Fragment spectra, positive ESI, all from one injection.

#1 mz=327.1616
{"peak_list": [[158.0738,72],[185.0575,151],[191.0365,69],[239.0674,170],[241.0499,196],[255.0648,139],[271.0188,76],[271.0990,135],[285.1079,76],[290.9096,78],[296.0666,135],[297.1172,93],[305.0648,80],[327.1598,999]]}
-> The ion is C20H23O4+. A better scan would help confirm this. Retention 265 s.

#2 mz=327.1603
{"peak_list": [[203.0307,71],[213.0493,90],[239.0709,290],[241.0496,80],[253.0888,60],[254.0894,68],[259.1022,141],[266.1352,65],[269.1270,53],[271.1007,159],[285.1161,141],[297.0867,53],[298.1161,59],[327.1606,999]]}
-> Tentative composition C20H23O4+. Retention 267 s.

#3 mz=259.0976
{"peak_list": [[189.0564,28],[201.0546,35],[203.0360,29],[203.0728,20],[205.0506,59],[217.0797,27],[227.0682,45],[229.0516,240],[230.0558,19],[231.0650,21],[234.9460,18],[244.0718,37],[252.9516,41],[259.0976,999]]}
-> Ion C15H15O4+, likely [M+H]+ of C15H14O4; structure open. Retention 271 s.

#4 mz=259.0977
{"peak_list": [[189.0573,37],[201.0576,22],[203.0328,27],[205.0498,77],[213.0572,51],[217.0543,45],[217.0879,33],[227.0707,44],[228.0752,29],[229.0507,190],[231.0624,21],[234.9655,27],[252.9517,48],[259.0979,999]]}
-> The ion is C15H15O4+. A better scan would help confirm this. Estimated probability 0.97. Retention 273 s.
Annotated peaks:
  203.0328: C11H7O4+
  205.0498: C11H9O4+
  227.0707: C14H11O3+
  229.0507: C13H9O4+
  259.0979: precursor
Chance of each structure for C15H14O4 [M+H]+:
  0.09 Ptaeroxylin, CC1=CCc2c(cc3oc(C)cc(=O)c3c2O)OC1
  0.04 Alloxanthoxyletin, COc1cc2oc(=O)ccc2c2c1C=CC(C)(C)O2
  0.04 5-Methoxyseselin, COc1cc2c(c3oc(=O)ccc13)C=CC(C)(C)O2
  0.83 none of these

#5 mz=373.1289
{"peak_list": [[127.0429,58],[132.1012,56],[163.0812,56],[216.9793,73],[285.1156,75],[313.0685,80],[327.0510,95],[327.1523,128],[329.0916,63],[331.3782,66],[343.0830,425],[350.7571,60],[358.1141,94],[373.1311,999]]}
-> The ion is C20H21O7+. A better scan would help confirm this. Retention 274 s.

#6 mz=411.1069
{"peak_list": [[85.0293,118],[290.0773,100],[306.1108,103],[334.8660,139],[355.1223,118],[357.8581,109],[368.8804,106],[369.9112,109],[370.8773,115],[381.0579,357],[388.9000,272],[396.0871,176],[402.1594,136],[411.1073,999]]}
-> Tentative composition C20H20NaO8+. A better scan would help confirm this. Retention 275 s.

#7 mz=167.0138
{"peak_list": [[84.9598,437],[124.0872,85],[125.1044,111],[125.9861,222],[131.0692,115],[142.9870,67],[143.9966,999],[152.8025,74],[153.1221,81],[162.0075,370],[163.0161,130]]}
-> Probably not a sample metabolite as such: manganese adduct ion, MnC6H10NO+. Estimated probability 0.63. Retention 277 s.

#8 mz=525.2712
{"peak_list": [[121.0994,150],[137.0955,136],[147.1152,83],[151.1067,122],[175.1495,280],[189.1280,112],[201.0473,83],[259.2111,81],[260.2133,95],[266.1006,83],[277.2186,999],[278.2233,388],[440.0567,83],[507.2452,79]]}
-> Low-mass fragments fit 151.1067 C5H15N2O3+. Retention 284 s.

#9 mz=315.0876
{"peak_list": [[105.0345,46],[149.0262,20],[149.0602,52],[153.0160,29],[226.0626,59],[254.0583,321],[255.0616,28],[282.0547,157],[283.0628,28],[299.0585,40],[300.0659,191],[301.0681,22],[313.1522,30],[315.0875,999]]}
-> Ion C17H15O6+, likely [M+H]+ of C17H14O6; structure open. Estimated probability 0.89. Retention 286 s.
Annotated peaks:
  105.0345: C7H5O+
  149.0602: C9H9O2+
  315.0875: precursor

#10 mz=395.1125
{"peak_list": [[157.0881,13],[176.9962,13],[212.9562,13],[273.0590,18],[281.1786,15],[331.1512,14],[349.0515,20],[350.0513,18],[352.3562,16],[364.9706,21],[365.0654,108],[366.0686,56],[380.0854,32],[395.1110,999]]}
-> The ion is C20H20NaO7+. A better scan would help confirm this. Retention 291 s.

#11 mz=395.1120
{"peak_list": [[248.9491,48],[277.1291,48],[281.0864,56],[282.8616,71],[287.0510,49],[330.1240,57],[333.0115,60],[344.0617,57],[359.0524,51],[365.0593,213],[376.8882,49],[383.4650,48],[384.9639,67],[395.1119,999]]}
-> Tentative composition C20H20NaO7+. Retention 294 s.

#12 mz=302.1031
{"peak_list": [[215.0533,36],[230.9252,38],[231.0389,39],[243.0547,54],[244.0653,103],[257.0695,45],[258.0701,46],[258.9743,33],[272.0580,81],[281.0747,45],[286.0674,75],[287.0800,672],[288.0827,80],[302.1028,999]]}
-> The ion is C16H16NO5+. A better scan would help confirm this. Estimated probability 0.97. Retention 295 s.
Chance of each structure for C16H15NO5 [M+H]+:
  0.22 Citpressine I, COc1cc(O)c2c(=O)c3ccc(O)c(OC)c3n(C)c2c1
  0.11 Citrusinine I, COc1cc(O)c2c(=O)c3cccc(O)c3n(C)c2c1OC
  0.07 3-hydroxy-1,5,6-trimethoxy-10H-acridin-9-one, COc1ccc2c(=O)c3c(OC)cc(O)cc3[nH]c2c1OC
  0.06 1,6-dihydroxy-2,3-dimethoxy-10-methylacridin-9-one, COc1cc2c(c(O)c1OC)c(=O)c1ccc(O)cc1n2C
  0.05 grandisine I, COc1cc(O)c2c(=O)c3ccc(OC)c(O)c3n(C)c2c1
  0.49 none of these

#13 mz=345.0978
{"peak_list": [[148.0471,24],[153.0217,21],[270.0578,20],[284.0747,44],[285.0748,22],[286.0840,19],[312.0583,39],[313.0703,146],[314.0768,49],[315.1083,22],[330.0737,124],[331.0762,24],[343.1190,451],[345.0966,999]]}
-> The ion is C18H17O7+. A better scan would help confirm this. Retention 297 s.

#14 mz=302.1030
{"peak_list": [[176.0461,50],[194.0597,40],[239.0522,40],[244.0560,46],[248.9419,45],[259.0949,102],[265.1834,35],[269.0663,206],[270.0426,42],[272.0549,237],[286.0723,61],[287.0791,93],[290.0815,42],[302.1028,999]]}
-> [M+H]+ of C16H15NO5; a weak lead is 1,5-dihydroxy-2,3-dimethoxy-10-methyl-9-acridone, COc1cc2c(c(O)c1OC)c(=O)c1cccc(O)c1n2C or something close to it. Estimated probability 0.58. Retention 298 s.
Annotated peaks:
  194.0597: C13H8NO+
  259.0949: C15H15O4+
  272.0549: C14H10NO5+
  286.0723: C15H12NO5+
  302.1028: precursor
Chance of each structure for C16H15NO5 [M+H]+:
  0.31 1,5-dihydroxy-2,3-dimethoxy-10-methyl-9-acridone, COc1cc2c(c(O)c1OC)c(=O)c1cccc(O)c1n2C
  0.12 Citrusinine I, COc1cc(O)c2c(=O)c3cccc(O)c3n(C)c2c1OC
  0.04 Citpressine I, COc1cc(O)c2c(=O)c3ccc(O)c(OC)c3n(C)c2c1
  0.53 none of these

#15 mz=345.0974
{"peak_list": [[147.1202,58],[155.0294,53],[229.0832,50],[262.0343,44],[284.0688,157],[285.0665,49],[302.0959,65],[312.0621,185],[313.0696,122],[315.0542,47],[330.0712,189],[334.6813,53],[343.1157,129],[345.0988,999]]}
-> Ion C18H17O7+, likely [M+H]+ of C18H16O7; structure open. Retention 298 s.

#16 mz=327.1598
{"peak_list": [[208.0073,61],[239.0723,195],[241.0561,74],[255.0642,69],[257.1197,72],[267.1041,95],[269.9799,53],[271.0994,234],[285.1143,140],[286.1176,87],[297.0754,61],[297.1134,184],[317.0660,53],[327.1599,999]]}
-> Tentative composition C20H23O4+. Retention 299 s.

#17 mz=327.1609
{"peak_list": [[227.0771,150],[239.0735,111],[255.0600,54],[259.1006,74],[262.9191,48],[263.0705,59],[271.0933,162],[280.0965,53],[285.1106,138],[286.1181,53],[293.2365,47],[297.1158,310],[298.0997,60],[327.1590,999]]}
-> The ion is C20H23O4+. A better scan would help confirm this. Retention 299 s.

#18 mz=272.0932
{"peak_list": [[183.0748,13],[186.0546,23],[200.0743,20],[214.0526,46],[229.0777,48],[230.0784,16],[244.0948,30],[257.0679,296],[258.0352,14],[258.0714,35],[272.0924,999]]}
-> Ion C15H14NO4+, likely [M+H]+ of C15H13NO4; structure open. A better scan would help confirm this. Estimated probability 0.75. Retention 300 s.
Annotated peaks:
  186.0546: C11H8NO2+
  244.0948: C14H14NO3+
  272.0924: precursor

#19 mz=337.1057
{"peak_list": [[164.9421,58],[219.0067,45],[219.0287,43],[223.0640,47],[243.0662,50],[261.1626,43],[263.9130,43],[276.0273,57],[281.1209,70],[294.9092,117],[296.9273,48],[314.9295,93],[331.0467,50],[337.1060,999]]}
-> The ion is C18H18NaO5+. Another ion of the same compound would help confirm this. Retention 300 s.

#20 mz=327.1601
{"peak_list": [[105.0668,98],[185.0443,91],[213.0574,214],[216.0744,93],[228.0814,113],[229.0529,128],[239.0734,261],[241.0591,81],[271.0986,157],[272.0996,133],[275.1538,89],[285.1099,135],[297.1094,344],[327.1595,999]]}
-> Tentative composition C20H23O4+. Retention 300 s.

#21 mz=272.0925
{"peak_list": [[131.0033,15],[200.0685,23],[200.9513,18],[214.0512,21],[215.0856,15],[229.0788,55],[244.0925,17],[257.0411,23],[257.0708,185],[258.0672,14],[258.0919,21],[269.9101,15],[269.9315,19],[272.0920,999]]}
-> The ion is C15H14NO4+. A better scan would help confirm this. Retention 301 s.

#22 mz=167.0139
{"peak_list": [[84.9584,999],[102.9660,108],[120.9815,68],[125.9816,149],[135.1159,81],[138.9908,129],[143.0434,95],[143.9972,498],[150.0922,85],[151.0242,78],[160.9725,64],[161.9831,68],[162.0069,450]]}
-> Likely inorganic or metal-containing ion. Estimated probability 0.80. Retention 303 s.

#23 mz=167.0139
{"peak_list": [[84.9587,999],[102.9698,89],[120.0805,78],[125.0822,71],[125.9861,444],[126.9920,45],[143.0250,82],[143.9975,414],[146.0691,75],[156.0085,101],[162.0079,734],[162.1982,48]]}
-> Probably not a sample metabolite as such: manganese adduct ion, MnC6H10NO+. Estimated probability 0.63. Retention 305 s.

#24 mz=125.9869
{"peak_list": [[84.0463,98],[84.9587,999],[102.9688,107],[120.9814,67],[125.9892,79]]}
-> Likely inorganic or metal-containing ion. Estimated probability 0.80. Retention 305 s.

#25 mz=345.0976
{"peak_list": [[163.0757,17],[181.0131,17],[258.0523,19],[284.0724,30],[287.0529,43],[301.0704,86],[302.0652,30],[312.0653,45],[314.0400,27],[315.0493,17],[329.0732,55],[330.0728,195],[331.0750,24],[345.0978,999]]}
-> Ion C18H17O7+, likely [M+H]+ of C18H16O7; structure open. Likely class: Flavonoids. Estimated probability 0.89. Retention 306 s.
Annotated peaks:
  163.0757: C10H11O2+
  181.0131: C8H5O5+
  287.0529: C15H11O6+
  301.0704: C16H13O6+
  315.0493: C16H11O7+
  345.0978: precursor
Chance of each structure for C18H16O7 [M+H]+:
  0.11 Cirsilineol, COc1cc(-c2cc(=O)c3c(O)c(OC)c(OC)cc3o2)ccc1O
  0.06 COc1cc(C)c2c(c1O)C(=O)c1cc(OC)c(OC)c(O)c1C2=O
  0.04 Eupatorin, COc1ccc(-c2cc(=O)c3c(O)c(OC)c(OC)cc3o2)cc1O
  0.79 none of these

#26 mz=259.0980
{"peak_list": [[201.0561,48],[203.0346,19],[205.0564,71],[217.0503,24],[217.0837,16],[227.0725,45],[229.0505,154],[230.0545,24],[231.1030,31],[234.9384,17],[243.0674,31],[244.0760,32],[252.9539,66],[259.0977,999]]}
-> [M+H]+ of C15H14O4; a weak lead is Xanthoxyletin, COc1c2c(cc3oc(=O)ccc13)OC(C)(C)C=C2 or something close to it. Estimated probability 0.70. Retention 307 s.
Annotated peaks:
  201.0561: C12H9O3+
  203.0346: C11H7O4+
  217.0503: C12H9O4+
  217.0837: C13H13O3+
  229.0505: C13H9O4+
  231.1030: C14H15O3+
  259.0977: precursor
Chance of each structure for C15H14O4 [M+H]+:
  0.25 Xanthoxyletin, COc1c2c(cc3oc(=O)ccc13)OC(C)(C)C=C2
  0.12 4-methoxy-8,8-dimethylpyrano[2,3-f]chromen-2-one, COc1cc(=O)oc2c3c(ccc12)OC(C)(C)C=C3
  0.06 Alloxanthoxyletin, COc1cc2oc(=O)ccc2c2c1C=CC(C)(C)O2
  0.05 5-Methoxyseselin, COc1cc2c(c3oc(=O)ccc13)C=CC(C)(C)O2
  0.52 none of these

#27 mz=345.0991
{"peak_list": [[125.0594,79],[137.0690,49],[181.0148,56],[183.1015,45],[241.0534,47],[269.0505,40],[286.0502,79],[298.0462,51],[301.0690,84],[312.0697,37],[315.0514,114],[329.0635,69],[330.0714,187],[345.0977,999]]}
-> The ion is C18H17O7+. A better scan would help confirm this. Retention 307 s.

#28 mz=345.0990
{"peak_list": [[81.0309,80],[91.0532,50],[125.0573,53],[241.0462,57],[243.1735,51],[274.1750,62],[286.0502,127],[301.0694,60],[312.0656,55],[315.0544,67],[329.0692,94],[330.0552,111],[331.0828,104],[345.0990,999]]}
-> The ion is C18H17O7+. A better scan would help confirm this. Retention 308 s.

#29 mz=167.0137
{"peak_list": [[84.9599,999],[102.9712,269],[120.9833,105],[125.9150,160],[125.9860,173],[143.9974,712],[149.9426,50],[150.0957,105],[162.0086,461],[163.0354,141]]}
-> Probably not a sample metabolite as such: manganese adduct ion, MnC6H10NO+. Estimated probability 0.63. Retention 308 s.

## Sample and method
Species: Citrus sinensis
Mass spectrometer: maXis 4G
Preparation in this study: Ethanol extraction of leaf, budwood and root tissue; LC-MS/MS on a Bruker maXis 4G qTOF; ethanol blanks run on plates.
Material: Leaf
Setting: orchard grove
Extract: ethanol
Disease rating: 3
Strain: Hamlin scion
Genotype: rootstock Swingle
Project: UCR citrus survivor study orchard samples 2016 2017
